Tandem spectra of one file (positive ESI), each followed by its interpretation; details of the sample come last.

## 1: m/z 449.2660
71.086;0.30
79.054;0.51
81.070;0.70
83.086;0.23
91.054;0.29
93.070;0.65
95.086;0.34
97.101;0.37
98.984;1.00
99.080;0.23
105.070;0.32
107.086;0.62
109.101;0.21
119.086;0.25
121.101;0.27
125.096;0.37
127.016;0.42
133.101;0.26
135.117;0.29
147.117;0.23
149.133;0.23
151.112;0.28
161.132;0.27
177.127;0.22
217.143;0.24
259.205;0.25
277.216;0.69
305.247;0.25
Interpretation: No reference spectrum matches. Candidate ion formulas, none certain: C22H42O7P+ (score 0.36, explains 96%). By mass alone: 125.096 C8H13O+, 107.086 C8H11+, 105.070 C8H9+, 97.101 C7H13+, 95.086 C7H11+, 93.070 C7H9+, 81.070 C6H9+, 79.054 C6H7+. Retention 12.1 min.

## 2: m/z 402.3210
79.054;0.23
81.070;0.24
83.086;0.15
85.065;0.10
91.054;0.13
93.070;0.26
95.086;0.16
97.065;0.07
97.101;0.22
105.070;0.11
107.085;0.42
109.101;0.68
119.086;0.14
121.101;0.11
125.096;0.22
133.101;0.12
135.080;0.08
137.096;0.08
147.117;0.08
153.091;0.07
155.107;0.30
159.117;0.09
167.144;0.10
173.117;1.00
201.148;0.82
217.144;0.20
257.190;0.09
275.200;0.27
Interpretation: Fragments: 201.148 C11H21O3+, 173.117 C9H17O3+. Best ion formula, uncertain: C22H44NO5+. Confidence 0.50. Retention 12.1 min.

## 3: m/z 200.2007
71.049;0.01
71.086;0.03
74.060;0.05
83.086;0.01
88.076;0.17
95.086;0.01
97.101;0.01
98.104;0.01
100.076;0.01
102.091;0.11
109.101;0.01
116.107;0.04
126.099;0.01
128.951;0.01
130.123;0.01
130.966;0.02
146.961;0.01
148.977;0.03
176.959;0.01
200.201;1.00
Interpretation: Likely Dodecanamide, CCCCCCCCCCCC(N)=O or a close isomer (C12H25NO, [M+H]+). Confidence 0.80. Retention 12.2 min.
Chance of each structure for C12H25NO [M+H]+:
Dodecanamide, CCCCCCCCCCCC(N)=O 80%
other 20%

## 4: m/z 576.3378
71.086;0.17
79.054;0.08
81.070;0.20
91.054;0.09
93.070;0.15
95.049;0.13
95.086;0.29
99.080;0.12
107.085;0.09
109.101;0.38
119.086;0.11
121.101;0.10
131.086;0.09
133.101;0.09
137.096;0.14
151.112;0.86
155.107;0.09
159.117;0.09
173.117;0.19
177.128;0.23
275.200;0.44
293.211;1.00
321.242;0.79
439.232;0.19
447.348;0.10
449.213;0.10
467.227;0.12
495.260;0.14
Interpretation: Best ion formula, uncertain: C28H50NO11+. This ion alone may not settle the call. Confidence 0.63. Retention 12.2 min.

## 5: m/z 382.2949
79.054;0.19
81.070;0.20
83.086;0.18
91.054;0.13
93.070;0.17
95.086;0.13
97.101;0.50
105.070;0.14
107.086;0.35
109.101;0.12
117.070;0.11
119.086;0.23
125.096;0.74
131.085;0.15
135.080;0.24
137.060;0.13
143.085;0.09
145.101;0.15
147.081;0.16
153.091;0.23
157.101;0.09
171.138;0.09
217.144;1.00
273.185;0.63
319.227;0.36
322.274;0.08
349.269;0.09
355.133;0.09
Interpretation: Likely formula C22H36O4 ([M+NH4]+, ion C22H40NO4+). Confidence 0.74. Retention 11.9 min.

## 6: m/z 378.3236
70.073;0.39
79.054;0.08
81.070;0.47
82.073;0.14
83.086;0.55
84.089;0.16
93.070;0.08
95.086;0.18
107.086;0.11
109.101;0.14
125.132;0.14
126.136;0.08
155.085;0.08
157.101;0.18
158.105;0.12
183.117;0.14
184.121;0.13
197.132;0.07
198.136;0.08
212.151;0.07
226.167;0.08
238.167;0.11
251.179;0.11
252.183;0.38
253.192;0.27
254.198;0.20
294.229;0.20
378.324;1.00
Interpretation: Ion formula C28H41+; adduct and structure open. What was isolated is the M+1 isotope of that ion. Confidence 0.90. Retention 12.2 min.

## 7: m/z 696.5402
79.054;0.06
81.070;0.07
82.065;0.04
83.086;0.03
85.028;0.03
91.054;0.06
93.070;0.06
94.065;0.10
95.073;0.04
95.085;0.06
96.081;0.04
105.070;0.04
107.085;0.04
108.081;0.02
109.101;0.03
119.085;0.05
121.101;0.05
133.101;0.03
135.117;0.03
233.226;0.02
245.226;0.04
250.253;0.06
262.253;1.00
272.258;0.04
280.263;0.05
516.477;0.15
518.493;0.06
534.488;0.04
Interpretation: Fragment formulas: 516.477 C34H62NO2+, 262.253 C18H32N+, 94.065 C6H8N+, 81.070 C6H9+. Tentatively the lipid HexCer 34:3;O2 (C40H73NO8, [M+H]+). Confidence 0.56. Retention 12.1 min.

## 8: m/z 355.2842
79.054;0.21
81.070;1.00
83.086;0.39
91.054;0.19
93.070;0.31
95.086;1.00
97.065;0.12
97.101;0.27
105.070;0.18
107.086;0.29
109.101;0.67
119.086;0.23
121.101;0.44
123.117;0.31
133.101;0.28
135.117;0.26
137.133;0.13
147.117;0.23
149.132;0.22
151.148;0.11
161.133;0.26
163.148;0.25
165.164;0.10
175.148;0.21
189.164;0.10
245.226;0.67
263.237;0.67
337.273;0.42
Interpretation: Main product ions: 263.237 C18H31O+, 245.226 C18H29+, 121.101 C9H13+, 109.101 C8H13+, 95.086 C7H11+, 81.070 C6H9+. Likely formula C21H38O4 ([M+H]+, ion C21H39O4+). Confidence 0.95. Retention 12.4 min.

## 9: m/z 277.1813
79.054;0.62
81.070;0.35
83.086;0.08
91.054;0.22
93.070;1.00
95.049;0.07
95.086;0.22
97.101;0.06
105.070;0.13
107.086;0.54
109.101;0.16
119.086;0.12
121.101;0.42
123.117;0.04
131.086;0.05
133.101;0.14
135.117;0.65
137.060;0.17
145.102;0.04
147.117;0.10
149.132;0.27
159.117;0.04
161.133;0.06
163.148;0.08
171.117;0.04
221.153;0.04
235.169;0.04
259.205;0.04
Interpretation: Fragments: 135.117 C10H15+, 93.070 C7H9+, 79.054 C6H7+. Best ion formula, uncertain: C17H25O3+. Confidence 0.79. Retention 11.9 min.

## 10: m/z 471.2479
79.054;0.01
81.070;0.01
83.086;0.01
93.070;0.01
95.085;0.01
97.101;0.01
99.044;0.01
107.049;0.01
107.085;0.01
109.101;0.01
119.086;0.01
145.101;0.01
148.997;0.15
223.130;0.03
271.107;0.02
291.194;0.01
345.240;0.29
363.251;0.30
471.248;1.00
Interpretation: Best ion formula, uncertain: C22H41NaO7P+. This ion alone may not settle the call. Confidence 0.81. Retention 12.2 min.

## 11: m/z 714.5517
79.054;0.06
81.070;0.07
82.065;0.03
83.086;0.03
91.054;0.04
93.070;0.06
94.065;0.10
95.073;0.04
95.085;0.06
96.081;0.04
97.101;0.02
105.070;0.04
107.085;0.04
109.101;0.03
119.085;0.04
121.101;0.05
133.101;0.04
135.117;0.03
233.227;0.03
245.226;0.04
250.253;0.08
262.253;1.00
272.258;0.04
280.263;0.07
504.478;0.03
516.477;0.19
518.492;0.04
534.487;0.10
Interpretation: Assigned ions: 534.487 C34H64NO3+, 516.477 C34H62NO2+, 280.263 C18H34NO+, 262.253 C18H32N+, 250.253 C17H32N+, 94.065 C6H8N+. Tentatively the lipid HexCer 34:2;O3 (C40H75NO9, [M+H]+). Confidence 0.62. Retention 12.3 min.

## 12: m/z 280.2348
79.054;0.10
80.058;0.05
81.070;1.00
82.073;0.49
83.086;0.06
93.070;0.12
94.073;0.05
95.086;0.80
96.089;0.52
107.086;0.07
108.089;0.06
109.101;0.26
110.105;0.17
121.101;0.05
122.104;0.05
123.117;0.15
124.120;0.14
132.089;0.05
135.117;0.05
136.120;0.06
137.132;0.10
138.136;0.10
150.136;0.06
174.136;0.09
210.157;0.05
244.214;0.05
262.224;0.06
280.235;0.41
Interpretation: Tentatively the lipid FA 18:2;O (C18H32O3, [M+H-H2O]+). What was isolated is the M+1 isotope of that ion. Confidence 0.52. Retention 12.3 min.

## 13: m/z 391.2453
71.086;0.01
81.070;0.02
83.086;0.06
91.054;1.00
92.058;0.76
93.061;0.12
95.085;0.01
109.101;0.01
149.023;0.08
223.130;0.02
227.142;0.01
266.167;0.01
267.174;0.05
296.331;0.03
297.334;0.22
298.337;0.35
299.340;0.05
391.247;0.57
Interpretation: Best ion formula, uncertain: C21H36NaO5+. A better scan would help confirm this. Retention 11.9 min.

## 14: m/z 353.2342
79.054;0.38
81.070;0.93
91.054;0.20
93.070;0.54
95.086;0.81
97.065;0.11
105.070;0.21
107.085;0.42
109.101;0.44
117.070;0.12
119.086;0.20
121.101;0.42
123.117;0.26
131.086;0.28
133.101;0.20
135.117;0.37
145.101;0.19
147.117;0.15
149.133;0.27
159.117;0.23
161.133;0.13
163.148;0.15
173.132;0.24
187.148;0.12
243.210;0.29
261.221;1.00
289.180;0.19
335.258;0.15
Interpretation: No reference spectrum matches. Candidate ion formulas, none certain: C21H29N4O+ (score 0.74, explains 100%). The first would be C21H28N4O as [M+H]+. Assuming C21H29N4O+: main product ions: 95.086 C7H11+, 81.070 C6H9+. Retention 11.9 min.

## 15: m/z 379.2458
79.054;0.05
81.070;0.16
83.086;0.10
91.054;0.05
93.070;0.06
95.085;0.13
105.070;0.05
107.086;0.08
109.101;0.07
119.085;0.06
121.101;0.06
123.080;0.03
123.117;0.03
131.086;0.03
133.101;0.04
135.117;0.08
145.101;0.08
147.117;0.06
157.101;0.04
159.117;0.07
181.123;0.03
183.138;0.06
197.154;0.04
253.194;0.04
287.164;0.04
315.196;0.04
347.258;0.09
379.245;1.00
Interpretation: Likely formula C20H36O5 ([M+Na]+, ion C20H36NaO5+). A better scan would help confirm this. Confidence 0.70. Retention 12.1 min.

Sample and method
Organism or sample type: Solanum lycopersicum
Mass spectrometer: Q Exactive
Extract: methanol-water (1:1)
Time: 24h
Material: Seedling
Method: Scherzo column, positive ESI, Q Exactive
Data set: Tomato Endophyte Positive Mode
MassIVE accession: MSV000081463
